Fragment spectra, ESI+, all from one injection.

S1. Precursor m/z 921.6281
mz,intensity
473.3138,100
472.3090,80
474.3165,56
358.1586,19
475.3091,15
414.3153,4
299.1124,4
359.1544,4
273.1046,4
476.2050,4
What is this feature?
Ion formula probably C52H86N2NaO10+. It comes off at 1047 s.

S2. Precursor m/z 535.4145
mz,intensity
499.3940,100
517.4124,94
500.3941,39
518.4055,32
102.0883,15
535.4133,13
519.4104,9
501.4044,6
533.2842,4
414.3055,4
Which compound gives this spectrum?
C31H55N2O5+; most likely C31H54N2O5 as [M+H]+. No structure assigned. Class: Steroids and steroid derivatives. A better scan would help confirm this. It comes off at 1050 s.
Fragment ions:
  499.3940 C31H51N2O3+ (2 H2O lost)

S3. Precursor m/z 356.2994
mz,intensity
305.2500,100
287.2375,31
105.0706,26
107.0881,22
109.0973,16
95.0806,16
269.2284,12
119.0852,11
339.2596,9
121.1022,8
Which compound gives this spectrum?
Ion formula probably C24H38NO+. A better scan would help confirm this. Much of the strong signal is not assigned to this ion. It comes off at 1060 s.

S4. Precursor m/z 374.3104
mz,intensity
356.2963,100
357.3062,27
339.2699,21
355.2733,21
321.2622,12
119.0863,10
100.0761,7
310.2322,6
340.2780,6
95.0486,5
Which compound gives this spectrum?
Ion formula probably C24H40NO2+. A better scan would help confirm this. It comes off at 1061 s.
Fragment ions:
  95.0486 C6H7O+
  100.0761 C5H10NO+
  119.0863 C9H11+
  339.2699 C24H35O+ (H2O + NH3 lost)
  356.2963 C24H38NO+ (H2O lost)
Structure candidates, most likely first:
  0.30 CC(CCC(N)=O)C1CCC2C3CC=C4CC(O)CCC4(C)C3CCC12C as [M+H]+
  0.10 CC(CCC(N)=O)C1CCC2C3CCC4CC(O)CCC4(C)C3CC(O)C12C as [M+H-H2O]+
  0.60 none of these

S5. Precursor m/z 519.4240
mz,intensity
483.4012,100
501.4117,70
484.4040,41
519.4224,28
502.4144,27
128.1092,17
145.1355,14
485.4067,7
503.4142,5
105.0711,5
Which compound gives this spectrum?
C31H55N2O4+; most likely C31H54N2O4 as [M+H]+. No structure assigned. A better scan would help confirm this. It comes off at 1068 s.
Fragment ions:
  105.0711 C8H9+
  145.1355 C7H17N2O+
  501.4117 C31H53N2O3+ (H2O lost)
  519.4224 C31H55N2O4+ precursor
Structure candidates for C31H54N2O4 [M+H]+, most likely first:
  0.12 CC(=O)NCCCCCNC(=O)CCC(C)C1CCC2C3CCC4CC(O)CCC4(C)C3CC(O)C12C (in silico)
  0.88 none of these

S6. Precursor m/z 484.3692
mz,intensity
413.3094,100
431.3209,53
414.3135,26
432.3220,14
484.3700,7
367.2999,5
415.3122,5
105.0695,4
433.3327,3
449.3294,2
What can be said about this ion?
[M+NH4]+ of C27H46O6; probably CC(CCCC(CO)C(=O)O)C1CCC2C3C(O)CC4CC(O)CCC4(C)C3CC(O)C12C or a near isomer. Class: Steroids and steroid derivatives. It comes off at 1074 s.
Fragment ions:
  367.2999 C26H39O+
  413.3094 C27H41O3+ (H9NO3 lost)
  431.3209 C27H43O4+ (2 H2O + NH3 lost)
Structure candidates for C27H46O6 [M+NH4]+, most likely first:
  0.29 CC(CCC(O)C(C)C(=O)O)C1CCC2C3C(O)CC4CC(O)CCC4(C)C3CC(O)C12C
  0.09 CC(CCCC(C)(O)C(=O)O)C1CCC2C3C(O)CC4CC(O)CCC4(C)C3CC(O)C12C
  0.08 CC(CC(O)CC(C)C1CCC2C3C(O)CC4CC(O)CCC4(C)C3CC(O)C12C)C(=O)O
  0.07 CC(CCCC(C)C1CCC2C3C(O)C(O)C4CC(O)CCC4(C)C3CC(O)C12C)C(=O)O
  0.05 CC(CCCC(CO)C(=O)O)C1CCC2C3C(O)CC4CC(O)CCC4(C)C3CC(O)C12C
  0.42 none of these

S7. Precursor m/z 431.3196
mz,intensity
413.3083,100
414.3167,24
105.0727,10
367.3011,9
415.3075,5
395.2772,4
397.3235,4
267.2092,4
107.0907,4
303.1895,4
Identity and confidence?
Ion formula probably C27H43O4+. Possibly formed in the source. It comes off at 1075 s.
Fragment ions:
  367.3011 C26H39O+ (CH2O2 + H2O lost)
  413.3083 C27H41O3+ (H2O lost)

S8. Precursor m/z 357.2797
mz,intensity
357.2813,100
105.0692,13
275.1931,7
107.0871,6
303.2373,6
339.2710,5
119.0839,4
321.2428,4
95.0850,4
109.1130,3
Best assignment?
Ion formula probably C24H37O2+. A better scan would help confirm this. It comes off at 1087 s.

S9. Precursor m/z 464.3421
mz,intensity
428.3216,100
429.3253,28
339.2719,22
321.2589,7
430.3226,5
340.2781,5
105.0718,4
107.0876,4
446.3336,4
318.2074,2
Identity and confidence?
[M+H]+ of C27H45NO5; probably CC(CCC(=O)NCCC(=O)O)C1CCC2C3CCC4CC(O)CCC4(C)C3CC(O)C12C or a near isomer. Class: Steroids and steroid derivatives. It comes off at 1095 s.
Fragment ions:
  105.0718 C8H9+
  321.2589 C24H33+
  339.2719 C24H35O+
  428.3216 C27H42NO3+ (2 H2O lost)

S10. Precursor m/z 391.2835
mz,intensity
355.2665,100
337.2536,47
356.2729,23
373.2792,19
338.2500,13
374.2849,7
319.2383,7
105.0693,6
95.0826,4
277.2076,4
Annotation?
[M+H-H2O]+ of C24H40O5; probably cholic acid, CC(CCC(=O)O)C1CCC2C3C(O)CC4CC(O)CCC4(C)C3CC(O)C12C or a near isomer. It comes off at 1100 s.
Fragment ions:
  105.0693 C8H9+
  337.2536 C24H33O+ (3 H2O lost)
  355.2665 C24H35O2+ (2 H2O lost)
Structure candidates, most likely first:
  0.30 Apocholic acid, CC(CCC(=O)O)C1CCC2=C3CCC4CC(O)CCC4(C)C3CC(O)C21C as [M+H]+
  0.17 cholic acid, CC(CCC(=O)O)C1CCC2C3C(O)CC4CC(O)CCC4(C)C3CC(O)C12C as [M+H-H2O]+
  0.08 3a,7k-chenodeoxy-cholic-acid, CC(CCC(=O)O)C1CCC2C3C(=O)CC4CC(O)CCC4(C)C3CCC12C as [M+H]+
  0.06 3beta-Hydroxy-11-oxo-5beta-cholan-24-oic Acid, CC(CCC(=O)O)C1CCC2C3CCC4CC(O)CCC4(C)C3C(=O)CC12C as [M+H]+
  0.39 none of these

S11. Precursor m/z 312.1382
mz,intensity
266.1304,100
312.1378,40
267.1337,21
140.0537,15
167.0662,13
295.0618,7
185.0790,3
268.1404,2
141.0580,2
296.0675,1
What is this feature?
C17H18N3O3+; most likely C17H17N3O3 as [M+H]+. No structure assigned. A better scan would help confirm this. It comes off at 1104 s.
Fragment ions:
  266.1304 C16H16N3O+ (CH2O2 lost)
  312.1378 C17H18N3O3+ precursor
Structure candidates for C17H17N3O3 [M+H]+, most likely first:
  0.38 CC(C)C(NC(=O)c1cc2c(cn1)[nH]c1ccccc12)C(=O)O
  0.62 none of these

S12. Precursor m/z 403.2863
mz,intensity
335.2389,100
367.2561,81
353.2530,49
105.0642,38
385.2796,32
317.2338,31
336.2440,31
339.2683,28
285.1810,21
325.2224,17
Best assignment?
Ion formula probably C25H39O4+. Much of the strong signal is not assigned to this ion. It comes off at 1120 s.

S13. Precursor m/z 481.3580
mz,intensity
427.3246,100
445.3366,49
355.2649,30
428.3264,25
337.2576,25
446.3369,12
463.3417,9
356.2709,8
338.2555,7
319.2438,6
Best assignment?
C28H49O6+; most likely C28H48O6 as [M+H]+. No structure assigned. It comes off at 1143 s.
Fragment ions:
  337.2576 C17H37O6+
  427.3246 C28H43O3+ (3 H2O lost)
  445.3366 C28H45O4+ (2 H2O lost)
  463.3417 C28H47O5+ (H2O lost)

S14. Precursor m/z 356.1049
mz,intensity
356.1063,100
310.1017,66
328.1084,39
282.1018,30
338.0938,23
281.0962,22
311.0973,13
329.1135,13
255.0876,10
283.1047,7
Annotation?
C21H14N3O3+; most likely C21H13N3O3 as [M+H]+. No structure assigned. It comes off at 1146 s.

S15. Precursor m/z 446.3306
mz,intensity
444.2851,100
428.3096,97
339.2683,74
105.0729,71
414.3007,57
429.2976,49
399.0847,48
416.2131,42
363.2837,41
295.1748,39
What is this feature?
Ion formula probably C27H44NO4+. A better scan would help confirm this. Much of the strong signal is not assigned to this ion. It comes off at 1172 s.

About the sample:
Organism: Micromonospora craterilacus
Mass spectrometer: micrOTOF-Q II
Preparation in this study: Cultivation in A1 liquid medium, ethyl acetate extraction, LC-MS on micrOTOF-Q II.
Study design: Marine bacterial isolates were grown in A1 liquid medium and extracted with ethyl acetate for molecular networking. The runs cover different isolates plus a medium control.
Extract: ethyl acetate
Medium: A1 liquid medium
Material: culture extract
Study: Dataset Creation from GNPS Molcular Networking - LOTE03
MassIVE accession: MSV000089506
